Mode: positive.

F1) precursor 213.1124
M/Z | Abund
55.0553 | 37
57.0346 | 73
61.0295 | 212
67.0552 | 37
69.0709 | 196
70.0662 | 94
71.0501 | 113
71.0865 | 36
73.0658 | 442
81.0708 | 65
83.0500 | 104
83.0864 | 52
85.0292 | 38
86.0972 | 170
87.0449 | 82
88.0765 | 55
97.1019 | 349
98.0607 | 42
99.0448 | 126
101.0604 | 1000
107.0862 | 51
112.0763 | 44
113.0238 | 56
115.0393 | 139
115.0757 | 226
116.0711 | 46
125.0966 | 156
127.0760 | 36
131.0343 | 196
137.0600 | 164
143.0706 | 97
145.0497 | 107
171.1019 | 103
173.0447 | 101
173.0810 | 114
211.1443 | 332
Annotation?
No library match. No confident formula. Losses from the precursor: C2H2O to 171.1019, C5H8 to 145.0497. By mass alone: 125.0966 C8H13O+, 115.0757 C6H11O2+, 115.0393 C5H7O3+, 113.0238 C5H5O3+, 107.0862 C8H11+, 101.0604 C5H9O2+, 99.0448 C5H7O2+, 97.1019 C7H13+, 88.0765 C4H10NO+, 87.0449 C4H7O2+, 83.0864 C6H11+, 83.0500 C5H7O+, 81.0708 C6H9+. Elutes at 6.4 min.

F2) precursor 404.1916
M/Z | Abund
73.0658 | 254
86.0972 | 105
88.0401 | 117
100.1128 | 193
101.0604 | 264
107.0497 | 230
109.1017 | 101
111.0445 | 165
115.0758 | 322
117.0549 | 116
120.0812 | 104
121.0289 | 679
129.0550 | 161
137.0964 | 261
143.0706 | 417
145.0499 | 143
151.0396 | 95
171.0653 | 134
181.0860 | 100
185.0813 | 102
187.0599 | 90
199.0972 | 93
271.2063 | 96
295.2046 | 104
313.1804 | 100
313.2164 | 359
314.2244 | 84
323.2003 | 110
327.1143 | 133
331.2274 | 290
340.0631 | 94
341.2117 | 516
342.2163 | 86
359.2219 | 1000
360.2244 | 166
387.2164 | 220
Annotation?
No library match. No confident formula. By mass alone: 137.0964 C9H13O+, 129.0550 C6H9O3+, 120.0812 C8H10N+, 117.0549 C5H9O3+, 115.0758 C6H11O2+, 111.0445 C6H7O2+, 109.1017 C8H13+, 107.0497 C7H7O+, 101.0604 C5H9O2+, 100.1128 C6H14N+, 88.0401 C3H6NO2+, 86.0972 C5H12N+. Elutes at 6.4 min.

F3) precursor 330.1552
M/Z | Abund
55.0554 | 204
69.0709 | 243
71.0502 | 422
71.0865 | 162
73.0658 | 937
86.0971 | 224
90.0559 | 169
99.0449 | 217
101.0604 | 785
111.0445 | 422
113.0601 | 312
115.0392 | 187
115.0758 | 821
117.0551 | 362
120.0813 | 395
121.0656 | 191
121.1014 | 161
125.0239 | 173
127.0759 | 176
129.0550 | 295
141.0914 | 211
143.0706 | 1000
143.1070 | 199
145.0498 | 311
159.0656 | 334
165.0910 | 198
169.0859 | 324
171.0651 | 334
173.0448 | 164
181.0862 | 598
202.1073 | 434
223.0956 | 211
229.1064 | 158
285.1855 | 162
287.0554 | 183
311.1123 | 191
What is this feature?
Ion formula probably C15H24NO7+. Elutes at 6.5 min.
Peaks: 55.0554 C4H7+; 69.0709 C5H9+; 71.0502 C4H7O+; 71.0865 C5H11+; 73.0658 C4H9O+; 86.0971 C5H12N+; 90.0559 C3H8NO2+; 99.0449 C5H7O2+; 101.0604 C5H9O2+; 111.0445 C6H7O2+; 113.0601 C6H9O2+; 115.0392 C5H7O3+; 115.0758 C6H11O2+; 117.0551 C5H9O3+; 120.0813 C8H10N+; 121.0656 C8H9O+; 121.1014 C9H13+; 125.0239 C6H5O3+; 127.0759 C7H11O2+; 129.0550 C6H9O3+; 141.0914 C8H13O2+; 143.1070 C8H15O2+; 145.0498 C6H9O4+; 159.0656 C7H11O4+; 165.0910 C10H13O2+; 169.0859 C9H13O3+; 171.0651 C8H11O4+; 173.0448 C7H9O5+; 181.0862 C10H13O3+; 202.1073 C9H16NO4+

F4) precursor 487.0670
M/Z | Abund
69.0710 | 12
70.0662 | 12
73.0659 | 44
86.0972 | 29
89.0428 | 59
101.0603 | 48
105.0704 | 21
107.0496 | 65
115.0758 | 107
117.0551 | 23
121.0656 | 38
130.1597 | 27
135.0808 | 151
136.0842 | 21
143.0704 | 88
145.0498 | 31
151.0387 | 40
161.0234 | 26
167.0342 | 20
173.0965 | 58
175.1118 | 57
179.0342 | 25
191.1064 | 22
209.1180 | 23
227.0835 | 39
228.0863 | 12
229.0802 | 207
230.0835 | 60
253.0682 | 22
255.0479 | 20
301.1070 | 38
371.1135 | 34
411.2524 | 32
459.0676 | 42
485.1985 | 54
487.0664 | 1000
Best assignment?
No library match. No confident formula. By mass alone: 135.0808 C9H11O+, 130.1597 C8H20N+, 121.0656 C8H9O+, 117.0551 C5H9O3+, 115.0758 C6H11O2+, 107.0496 C7H7O+, 105.0704 C8H9+, 101.0603 C5H9O2+, 86.0972 C5H12N+. Elutes at 6.5 min.

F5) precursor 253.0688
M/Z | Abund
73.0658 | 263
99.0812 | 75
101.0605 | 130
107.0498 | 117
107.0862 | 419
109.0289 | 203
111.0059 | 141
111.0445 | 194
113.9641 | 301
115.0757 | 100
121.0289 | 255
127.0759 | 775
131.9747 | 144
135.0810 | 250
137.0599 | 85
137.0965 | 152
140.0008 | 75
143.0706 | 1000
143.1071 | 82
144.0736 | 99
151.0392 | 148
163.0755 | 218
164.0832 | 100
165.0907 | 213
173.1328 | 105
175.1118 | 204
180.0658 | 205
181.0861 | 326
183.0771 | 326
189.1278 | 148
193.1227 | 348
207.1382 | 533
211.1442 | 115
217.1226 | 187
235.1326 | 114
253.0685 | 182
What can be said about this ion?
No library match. No confident formula. By mass alone: 127.0759 C7H11O2+, 115.0757 C6H11O2+, 111.0445 C6H7O2+, 109.0289 C6H5O2+, 107.0498 C7H7O+, 101.0605 C5H9O2+, 99.0812 C6H11O+. Elutes at 6.5 min.

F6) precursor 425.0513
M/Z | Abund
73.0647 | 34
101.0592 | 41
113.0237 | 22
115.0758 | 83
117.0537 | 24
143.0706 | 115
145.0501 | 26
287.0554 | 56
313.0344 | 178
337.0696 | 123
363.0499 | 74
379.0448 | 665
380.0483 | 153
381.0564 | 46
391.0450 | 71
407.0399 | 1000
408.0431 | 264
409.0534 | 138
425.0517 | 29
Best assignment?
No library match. Formula candidates: C21H13O10+ 0.85. If C21H13O10+: main product ions: 407.0399 C21H11O9+, 379.0448 C20H11O8+, 363.0499 C20H11O7+, 313.0344 C16H9O7+. Elutes at 6.6 min.

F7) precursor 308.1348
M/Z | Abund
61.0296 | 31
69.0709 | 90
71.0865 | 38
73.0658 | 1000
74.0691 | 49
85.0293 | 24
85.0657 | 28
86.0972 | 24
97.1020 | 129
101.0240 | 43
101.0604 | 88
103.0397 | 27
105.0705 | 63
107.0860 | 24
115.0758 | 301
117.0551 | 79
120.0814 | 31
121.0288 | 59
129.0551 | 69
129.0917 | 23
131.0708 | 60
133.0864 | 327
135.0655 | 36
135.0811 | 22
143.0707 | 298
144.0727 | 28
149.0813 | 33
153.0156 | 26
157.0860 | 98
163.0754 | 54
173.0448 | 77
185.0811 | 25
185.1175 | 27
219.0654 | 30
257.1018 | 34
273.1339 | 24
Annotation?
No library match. No confident formula. By mass alone: 133.0864 C6H13O3+, 131.0708 C6H11O3+, 129.0551 C6H9O3+, 117.0551 C5H9O3+, 115.0758 C6H11O2+, 105.0705 C8H9+, 101.0604 C5H9O2+, 97.1020 C7H13+. Commonly read as 133.0864 (polyethylene glycol unit), though other structures fit. Elutes at 6.6 min.

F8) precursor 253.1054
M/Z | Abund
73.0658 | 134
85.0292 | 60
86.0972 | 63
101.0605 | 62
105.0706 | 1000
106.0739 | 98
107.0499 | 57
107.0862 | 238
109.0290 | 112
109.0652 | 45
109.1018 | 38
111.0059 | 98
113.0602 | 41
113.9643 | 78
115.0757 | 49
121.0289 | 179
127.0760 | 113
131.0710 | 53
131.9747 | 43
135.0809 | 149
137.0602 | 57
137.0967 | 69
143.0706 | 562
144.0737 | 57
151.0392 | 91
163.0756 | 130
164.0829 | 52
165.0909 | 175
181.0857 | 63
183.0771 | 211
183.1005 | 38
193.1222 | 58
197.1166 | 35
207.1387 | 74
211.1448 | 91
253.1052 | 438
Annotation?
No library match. No confident formula. By mass alone: 137.0967 C9H13O+, 131.0710 C6H11O3+, 127.0760 C7H11O2+, 107.0862 C8H11+, 101.0605 C5H9O2+, 86.0972 C5H12N+, 85.0292 C4H5O2+. Elutes at 6.6 min.

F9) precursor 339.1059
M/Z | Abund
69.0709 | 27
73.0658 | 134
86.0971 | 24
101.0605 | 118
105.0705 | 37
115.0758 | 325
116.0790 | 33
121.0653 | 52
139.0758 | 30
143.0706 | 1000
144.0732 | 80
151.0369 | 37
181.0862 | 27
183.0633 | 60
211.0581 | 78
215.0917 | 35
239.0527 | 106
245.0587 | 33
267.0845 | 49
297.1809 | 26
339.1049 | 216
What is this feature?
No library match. Formula candidates: C14H20NaO8+ 0.13. By mass alone: 121.0653 C8H9O+, 115.0758 C6H11O2+, 101.0605 C5H9O2+. Elutes at 6.6 min.

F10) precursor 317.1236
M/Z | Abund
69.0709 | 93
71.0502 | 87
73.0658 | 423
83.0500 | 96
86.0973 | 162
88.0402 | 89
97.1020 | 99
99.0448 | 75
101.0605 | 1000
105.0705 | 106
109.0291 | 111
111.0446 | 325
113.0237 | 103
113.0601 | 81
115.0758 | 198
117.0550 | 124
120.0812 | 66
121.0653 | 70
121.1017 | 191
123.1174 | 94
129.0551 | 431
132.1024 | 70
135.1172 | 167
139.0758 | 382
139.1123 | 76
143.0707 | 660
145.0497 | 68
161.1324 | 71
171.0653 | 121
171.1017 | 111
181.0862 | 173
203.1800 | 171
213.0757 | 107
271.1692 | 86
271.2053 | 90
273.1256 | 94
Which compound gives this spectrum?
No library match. No confident formula. By mass alone: 139.1123 C9H15O+, 132.1024 C6H14NO2+, 129.0551 C6H9O3+, 123.1174 C9H15+, 121.1017 C9H13+, 121.0653 C8H9O+, 120.0812 C8H10N+, 117.0550 C5H9O3+, 115.0758 C6H11O2+, 113.0601 C6H9O2+, 113.0237 C5H5O3+, 111.0446 C6H7O2+, 109.0291 C6H5O2+, 105.0705 C8H9+, 101.0605 C5H9O2+, 99.0448 C5H7O2+, 97.1020 C7H13+, 88.0402 C3H6NO2+, 86.0973 C5H12N+, 83.0500 C5H7O+. Commonly read as 86.0973 (leucine or isoleucine immonium), though other structures fit. Elutes at 6.6 min.

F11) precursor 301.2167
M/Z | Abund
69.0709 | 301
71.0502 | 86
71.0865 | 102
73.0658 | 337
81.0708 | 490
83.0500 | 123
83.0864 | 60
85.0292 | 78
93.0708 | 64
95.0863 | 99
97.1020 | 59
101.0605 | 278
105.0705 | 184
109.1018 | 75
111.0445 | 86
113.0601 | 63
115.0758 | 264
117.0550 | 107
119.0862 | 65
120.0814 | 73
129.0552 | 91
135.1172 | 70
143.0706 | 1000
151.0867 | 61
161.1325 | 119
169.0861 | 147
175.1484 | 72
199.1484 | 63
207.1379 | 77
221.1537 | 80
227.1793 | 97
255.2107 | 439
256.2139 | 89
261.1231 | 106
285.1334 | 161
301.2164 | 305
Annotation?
Likely formula C20H28O2 ([M+H]+, ion C20H29O2+). Elutes at 6.7 min.
Peaks: 69.0709 C5H9+; 71.0502 C4H7O+; 71.0865 C5H11+; 73.0658 C4H9O+; 81.0708 C6H9+; 83.0500 C5H7O+; 83.0864 C6H11+; 85.0292 C4H5O2+; 93.0708 C7H9+; 95.0863 C7H11+; 97.1020 C7H13+; 101.0605 C5H9O2+; 105.0705 C8H9+; 109.1018 C8H13+; 111.0445 C6H7O2+; 113.0601 C6H9O2+; 115.0758 C6H11O2+; 119.0862 C9H11+; 135.1172 C10H15+; 161.1325 C12H17+; 175.1484 C13H19+; 199.1484 C15H19+; 207.1379 C13H19O2+ loss of C7H10; 221.1537 C14H21O2+ loss of C6H8; 227.1793 C17H23+ loss of C3H6O2; 255.2107 C19H27+ loss of CH2O2; 301.2164 precursor

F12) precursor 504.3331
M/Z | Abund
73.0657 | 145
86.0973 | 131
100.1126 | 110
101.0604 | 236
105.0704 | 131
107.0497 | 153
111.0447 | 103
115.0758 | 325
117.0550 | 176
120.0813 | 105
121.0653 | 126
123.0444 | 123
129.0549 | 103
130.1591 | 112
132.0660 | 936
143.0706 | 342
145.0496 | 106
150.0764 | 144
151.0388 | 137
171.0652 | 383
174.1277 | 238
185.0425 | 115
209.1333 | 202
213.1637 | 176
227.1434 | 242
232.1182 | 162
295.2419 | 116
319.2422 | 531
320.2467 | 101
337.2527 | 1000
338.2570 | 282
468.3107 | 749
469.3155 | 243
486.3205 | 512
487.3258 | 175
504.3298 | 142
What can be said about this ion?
Likely formula C29H49NO8 ([M+H-2H2O]+, ion C29H46NO6+). Elutes at 6.7 min.
Peaks: 73.0657 C4H9O+; 86.0973 C5H12N+; 100.1126 C6H14N+; 101.0604 C5H9O2+; 105.0704 C8H9+; 107.0497 C7H7O+; 111.0447 C6H7O2+; 115.0758 C6H11O2+; 117.0550 C5H9O3+; 120.0813 C8H10N+; 121.0653 C8H9O+; 123.0444 C7H7O2+; 129.0549 C6H9O3+; 130.1591 C8H20N+; 132.0660 C5H10NO3+; 145.0496 C6H9O4+; 150.0764 C5H12NO4+; 151.0388 C8H7O3+; 171.0652 C8H11O4+; 174.1277 C12H16N+; 209.1333 C16H17+; 213.1637 C16H21+; 227.1434 C16H19O+; 232.1182 C10H18NO5+; 295.2419 C22H31+; 337.2527 C24H33O+; 468.3107 C29H42NO4+ loss of 2 H2O; 504.3298 precursor
Chance of each structure for C29H49NO8 [M+H-2H2O]+: CC(CCC(=O)NCC(=O)OCC(O)CO)C1CCC2C3C(O)CC4CC(O)CCC4(C)C3CC(O)C12C (in silico) (17%); something else (83%)

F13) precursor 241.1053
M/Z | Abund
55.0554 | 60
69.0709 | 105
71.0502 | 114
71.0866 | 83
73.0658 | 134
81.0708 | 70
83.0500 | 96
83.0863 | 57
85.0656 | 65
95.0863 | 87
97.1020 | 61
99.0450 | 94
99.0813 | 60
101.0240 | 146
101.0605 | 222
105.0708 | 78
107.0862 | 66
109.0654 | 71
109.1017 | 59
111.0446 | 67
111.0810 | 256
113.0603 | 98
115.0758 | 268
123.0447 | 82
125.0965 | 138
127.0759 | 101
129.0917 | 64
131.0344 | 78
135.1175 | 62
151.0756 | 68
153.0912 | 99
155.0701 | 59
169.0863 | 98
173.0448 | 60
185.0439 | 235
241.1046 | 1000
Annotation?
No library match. No confident formula. Losses from the precursor: C4H8 to 185.0439. By mass alone: 131.0344 C5H7O4+, 129.0917 C7H13O2+, 127.0759 C7H11O2+, 125.0965 C8H13O+, 115.0758 C6H11O2+, 113.0603 C6H9O2+, 111.0810 C7H11O+, 109.1017 C8H13+, 105.0708 C8H9+, 101.0605 C5H9O2+, 101.0240 C4H5O3+, 99.0813 C6H11O+, 99.0450 C5H7O2+, 97.1020 C7H13+, 95.0863 C7H11+, 85.0656 C5H9O+, 83.0863 C6H11+, 83.0500 C5H7O+, 81.0708 C6H9+. Elutes at 6.7 min.

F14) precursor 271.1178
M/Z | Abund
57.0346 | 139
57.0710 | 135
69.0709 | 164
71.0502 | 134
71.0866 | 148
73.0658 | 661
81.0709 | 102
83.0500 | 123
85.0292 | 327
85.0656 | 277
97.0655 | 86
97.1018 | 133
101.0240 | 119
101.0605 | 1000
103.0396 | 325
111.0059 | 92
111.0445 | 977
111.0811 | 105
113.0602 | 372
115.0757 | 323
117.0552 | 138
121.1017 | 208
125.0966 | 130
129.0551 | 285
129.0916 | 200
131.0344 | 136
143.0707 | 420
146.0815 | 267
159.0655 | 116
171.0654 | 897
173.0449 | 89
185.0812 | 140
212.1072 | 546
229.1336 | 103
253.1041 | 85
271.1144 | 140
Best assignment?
Ion formula probably C13H19O6+. Elutes at 6.7 min.
Peaks: 57.0346 C3H5O+; 57.0710 C4H9+; 69.0709 C5H9+; 71.0502 C4H7O+; 71.0866 C5H11+; 73.0658 C4H9O+; 81.0709 C6H9+; 83.0500 C5H7O+; 85.0292 C4H5O2+; 85.0656 C5H9O+; 97.0655 C6H9O+; 97.1018 C7H13+; 101.0240 C4H5O3+; 101.0605 C5H9O2+; 103.0396 C4H7O3+; 111.0445 C6H7O2+; 111.0811 C7H11O+; 113.0602 C6H9O2+; 115.0757 C6H11O2+; 117.0552 C5H9O3+; 121.1017 C9H13+; 125.0966 C8H13O+; 129.0551 C6H9O3+; 129.0916 C7H13O2+; 131.0344 C5H7O4+; 159.0655 C7H11O4+; 171.0654 C8H11O4+; 173.0449 C7H9O5+ loss of C6H10O; 185.0812 C9H13O4+ loss of C4H6O2

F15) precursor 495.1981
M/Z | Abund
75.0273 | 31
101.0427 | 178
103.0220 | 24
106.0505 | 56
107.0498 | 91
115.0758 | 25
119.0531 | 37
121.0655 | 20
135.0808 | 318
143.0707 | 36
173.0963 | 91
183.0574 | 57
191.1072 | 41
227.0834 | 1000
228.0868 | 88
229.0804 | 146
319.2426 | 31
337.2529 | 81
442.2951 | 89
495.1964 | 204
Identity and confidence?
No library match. No confident formula. By mass alone: 135.0808 C9H11O+, 107.0498 C7H7O+, 106.0505 C3H8NO3+. Elutes at 6.7 min.

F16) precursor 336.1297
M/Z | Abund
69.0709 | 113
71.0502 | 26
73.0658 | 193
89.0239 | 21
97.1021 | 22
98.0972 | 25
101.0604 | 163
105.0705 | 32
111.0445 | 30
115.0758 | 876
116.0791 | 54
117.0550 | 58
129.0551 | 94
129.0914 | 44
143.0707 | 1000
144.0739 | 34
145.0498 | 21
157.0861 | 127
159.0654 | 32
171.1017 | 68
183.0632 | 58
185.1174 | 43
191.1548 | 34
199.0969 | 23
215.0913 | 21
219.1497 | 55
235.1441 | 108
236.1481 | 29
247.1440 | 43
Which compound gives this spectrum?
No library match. Formula candidates: C13H22NO9+ 0.10. By mass alone: 129.0551 C6H9O3+, 117.0550 C5H9O3+, 115.0758 C6H11O2+, 101.0604 C5H9O2+. Elutes at 6.8 min.

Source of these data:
Species: Fusarium fujikuroi
Instrument: Q Exactive
This injection: material: culture extract; medium: high-nitrogen ICI medium (60 mM NH4NO3); treatment: conditioned medium of R. solanacearum GMI1000 (ralsolamycin producer)
Study: Fusarium
